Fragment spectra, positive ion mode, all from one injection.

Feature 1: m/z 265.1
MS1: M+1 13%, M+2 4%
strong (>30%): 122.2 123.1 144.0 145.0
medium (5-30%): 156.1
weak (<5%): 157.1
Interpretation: Ion formula C12H17N4OS+; adduct and structure open. This scan alone may not settle the call. (p = 0.98). Elutes at 5.6 min. Collision energy 35.

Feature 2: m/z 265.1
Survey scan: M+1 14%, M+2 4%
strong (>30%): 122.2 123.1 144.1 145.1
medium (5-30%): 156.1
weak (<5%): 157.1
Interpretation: Ion formula C12H17N4OS+; adduct and structure open. This scan alone may not settle the call. Elutes at 5.7 min. Collision energy 35.

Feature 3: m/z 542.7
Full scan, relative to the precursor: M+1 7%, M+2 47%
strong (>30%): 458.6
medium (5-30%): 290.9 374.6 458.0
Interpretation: Reads as inorganic or metal-containing ion. This scan alone may not settle the call. (p = 0.78). Elutes at 5.5 min. Collision energy 35.

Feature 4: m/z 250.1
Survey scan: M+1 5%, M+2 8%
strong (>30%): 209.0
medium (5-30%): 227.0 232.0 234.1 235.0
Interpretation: Reads as inorganic or metal-containing ion. This scan alone may not settle the call. (p = 0.78). Elutes at 5.0 min. Collision energy 35.

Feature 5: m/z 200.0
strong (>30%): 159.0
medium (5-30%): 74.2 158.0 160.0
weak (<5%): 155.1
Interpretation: Reads as inorganic or metal-containing ion. This scan alone may not settle the call. (p = 0.78) The spectrum may be mixed. Elutes at 4.6 min. Collision energy 35.

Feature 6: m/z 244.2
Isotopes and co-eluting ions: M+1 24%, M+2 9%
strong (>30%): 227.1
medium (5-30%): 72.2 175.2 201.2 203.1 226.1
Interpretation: Ion formula probably C11H22N3O3+. This spectrum alone may not be enough to confirm it. Elutes at 5.0 min. Collision energy 35.

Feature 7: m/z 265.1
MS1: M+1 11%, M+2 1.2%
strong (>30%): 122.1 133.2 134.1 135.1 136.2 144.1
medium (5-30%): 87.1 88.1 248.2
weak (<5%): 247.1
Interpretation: Ion formula probably C12H17N4OS+. This scan alone may not settle the call. Elutes at 6.0 min. Collision energy 35.

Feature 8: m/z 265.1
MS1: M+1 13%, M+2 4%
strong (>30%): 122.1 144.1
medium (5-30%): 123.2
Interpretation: Ion formula C12H17N4OS+; adduct and structure open. This scan alone may not settle the call. Elutes at 5.7 min. Collision energy 35.

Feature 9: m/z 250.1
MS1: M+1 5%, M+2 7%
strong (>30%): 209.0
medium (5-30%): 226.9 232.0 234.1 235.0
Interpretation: Reads as inorganic or metal-containing ion. This scan alone may not settle the call. (p = 0.78). Elutes at 5.1 min. Collision energy 35.

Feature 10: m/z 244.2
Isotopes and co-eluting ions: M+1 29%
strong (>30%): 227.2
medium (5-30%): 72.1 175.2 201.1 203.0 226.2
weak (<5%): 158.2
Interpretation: Ion formula probably C11H22N3O3+. This spectrum alone may not be enough to confirm it. Elutes at 4.9 min. Collision energy 35.

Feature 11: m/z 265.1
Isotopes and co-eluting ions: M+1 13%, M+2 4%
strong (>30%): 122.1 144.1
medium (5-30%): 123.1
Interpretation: Ion formula C12H17N4OS+; adduct and structure open. This scan alone may not settle the call. Elutes at 5.7 min. Collision energy 35.

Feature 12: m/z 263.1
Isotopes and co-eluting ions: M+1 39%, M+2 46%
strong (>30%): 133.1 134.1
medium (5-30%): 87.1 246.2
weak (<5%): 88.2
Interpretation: Ion formula probably C18H15O2+. This spectrum alone may not be enough to confirm it. Elutes at 6.0 min. Collision energy 35.

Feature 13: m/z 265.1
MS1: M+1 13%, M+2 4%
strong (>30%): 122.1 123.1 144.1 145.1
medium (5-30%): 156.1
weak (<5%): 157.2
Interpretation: Ion formula C12H17N4OS+; adduct and structure open. This scan alone may not settle the call. Elutes at 5.7 min. Collision energy 35.

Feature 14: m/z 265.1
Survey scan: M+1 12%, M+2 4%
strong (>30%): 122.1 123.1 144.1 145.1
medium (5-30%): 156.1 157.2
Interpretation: Ion formula probably C12H17N4OS+. This scan alone may not settle the call. Elutes at 5.7 min. Collision energy 35.

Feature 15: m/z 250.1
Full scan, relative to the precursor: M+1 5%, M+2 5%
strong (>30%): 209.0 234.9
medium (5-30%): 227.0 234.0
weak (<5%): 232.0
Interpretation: Reads as inorganic or metal-containing ion. This scan alone may not settle the call. (p = 0.78). Elutes at 4.5 min. Collision energy 35.

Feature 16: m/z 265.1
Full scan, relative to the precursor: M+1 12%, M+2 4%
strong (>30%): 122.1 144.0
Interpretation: Ion formula probably C12H17N4OS+. This scan alone may not settle the call. Elutes at 5.8 min. Collision energy 35.

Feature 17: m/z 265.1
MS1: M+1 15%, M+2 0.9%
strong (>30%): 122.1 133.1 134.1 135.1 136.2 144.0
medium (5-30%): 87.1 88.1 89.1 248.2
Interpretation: Ion formula probably C12H17N4OS+. This scan alone may not settle the call. Elutes at 6.1 min. Collision energy 35.

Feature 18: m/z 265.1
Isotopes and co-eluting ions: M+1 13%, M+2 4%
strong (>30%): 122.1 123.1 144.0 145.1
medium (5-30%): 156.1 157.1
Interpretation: Ion formula C12H17N4OS+; adduct and structure open. This scan alone may not settle the call. Elutes at 5.6 min. Collision energy 35.

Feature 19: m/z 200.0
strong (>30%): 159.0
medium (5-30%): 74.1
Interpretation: Reads as inorganic or metal-containing ion. This scan alone may not settle the call. (p = 0.78) The spectrum may be mixed. Elutes at 4.6 min. Collision energy 35.

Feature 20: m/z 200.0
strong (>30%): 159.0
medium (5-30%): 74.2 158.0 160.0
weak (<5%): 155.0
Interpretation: Reads as inorganic or metal-containing ion. This scan alone may not settle the call. (p = 0.78) The spectrum may be mixed. Elutes at 4.5 min. Collision energy 35.

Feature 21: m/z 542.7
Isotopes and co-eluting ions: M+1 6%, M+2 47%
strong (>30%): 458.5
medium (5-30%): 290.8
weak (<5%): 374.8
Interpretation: Reads as inorganic or metal-containing ion. This scan alone may not settle the call. (p = 0.78). Elutes at 5.3 min. Collision energy 35.

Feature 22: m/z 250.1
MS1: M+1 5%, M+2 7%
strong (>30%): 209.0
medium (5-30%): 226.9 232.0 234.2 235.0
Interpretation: Reads as inorganic or metal-containing ion. This scan alone may not settle the call. (p = 0.78). Elutes at 5.0 min. Collision energy 35.

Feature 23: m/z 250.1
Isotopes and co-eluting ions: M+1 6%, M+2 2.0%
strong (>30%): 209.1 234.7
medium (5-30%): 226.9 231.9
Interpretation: Reads as inorganic or metal-containing ion. This scan alone may not settle the call. (p = 0.78). Elutes at 4.5 min. Collision energy 35.

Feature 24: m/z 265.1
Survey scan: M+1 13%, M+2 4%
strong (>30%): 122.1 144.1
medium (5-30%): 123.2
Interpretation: Ion formula C12H17N4OS+; adduct and structure open. This scan alone may not settle the call. Elutes at 5.6 min. Collision energy 35.

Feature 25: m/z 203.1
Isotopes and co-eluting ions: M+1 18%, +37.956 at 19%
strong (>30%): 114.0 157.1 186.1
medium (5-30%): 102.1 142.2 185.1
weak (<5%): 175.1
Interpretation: Ion formula probably C8H15N2O4+. This spectrum alone may not be enough to confirm it. Elutes at 5.6 min. Collision energy 35.

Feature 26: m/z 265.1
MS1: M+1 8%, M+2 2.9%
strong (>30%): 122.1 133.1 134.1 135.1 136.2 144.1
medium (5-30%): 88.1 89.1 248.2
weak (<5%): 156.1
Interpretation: Ion formula probably C12H17N4OS+. This scan alone may not settle the call. Elutes at 6.0 min. Collision energy 35.

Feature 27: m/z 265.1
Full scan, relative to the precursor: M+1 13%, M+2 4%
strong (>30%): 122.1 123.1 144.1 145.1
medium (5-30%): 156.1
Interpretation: Likely Thiamine, Cc1ncc(C[n+]2csc(CCO)c2C)c(N)n1 (C12H17N4OS, [M]+). Class: Diazines. This scan alone may not settle the call. (p = 0.82). Elutes at 5.7 min. Collision energy 35.
Structure candidates for C12H17N4OS [M]+, most likely first: Thiamine, Cc1ncc(C[n+]2csc(CCO)c2C)c(N)n1, p=0.82 | something else, p=0.18

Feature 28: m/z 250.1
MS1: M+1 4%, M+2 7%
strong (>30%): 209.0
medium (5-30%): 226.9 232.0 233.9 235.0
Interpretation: Reads as inorganic or metal-containing ion. This scan alone may not settle the call. (p = 0.78). Elutes at 4.6 min. Collision energy 35.

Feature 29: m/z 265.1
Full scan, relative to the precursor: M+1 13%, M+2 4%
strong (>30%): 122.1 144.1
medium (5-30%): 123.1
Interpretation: Ion formula C12H17N4OS+; adduct and structure open. This scan alone may not settle the call. Elutes at 5.6 min. Collision energy 35.

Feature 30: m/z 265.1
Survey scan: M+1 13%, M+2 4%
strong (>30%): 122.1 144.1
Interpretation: Ion formula probably C12H17N4OS+. This scan alone may not settle the call. Elutes at 5.8 min. Collision energy 35.

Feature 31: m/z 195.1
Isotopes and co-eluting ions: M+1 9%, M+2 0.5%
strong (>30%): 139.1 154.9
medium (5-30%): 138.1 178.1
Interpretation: Ion formula probably C8H11N4O2+. This spectrum alone may not be enough to confirm it. Elutes at 4.5 min. Collision energy 35.

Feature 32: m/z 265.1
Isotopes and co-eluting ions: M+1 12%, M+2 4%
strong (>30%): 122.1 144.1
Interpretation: Ion formula probably C12H17N4OS+. This scan alone may not settle the call. Elutes at 5.8 min. Collision energy 35.

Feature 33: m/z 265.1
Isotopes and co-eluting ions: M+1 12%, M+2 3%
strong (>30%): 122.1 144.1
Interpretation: Ion formula probably C12H17N4OS+. This scan alone may not settle the call. Elutes at 5.9 min. Collision energy 35.

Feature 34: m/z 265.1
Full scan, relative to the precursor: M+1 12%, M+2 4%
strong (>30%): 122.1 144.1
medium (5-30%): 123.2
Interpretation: Ion formula probably C12H17N4OS+. This scan alone may not settle the call. Elutes at 5.7 min. Collision energy 35.

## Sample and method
Listed for the study as a whole: Physcomitrium patens, blank sample
Instrument: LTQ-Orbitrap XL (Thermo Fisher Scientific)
Sample metadata: strain: Gransden; treatment: 14C treatment; organism: Physcomitrium patens; tissue: gametophore
Data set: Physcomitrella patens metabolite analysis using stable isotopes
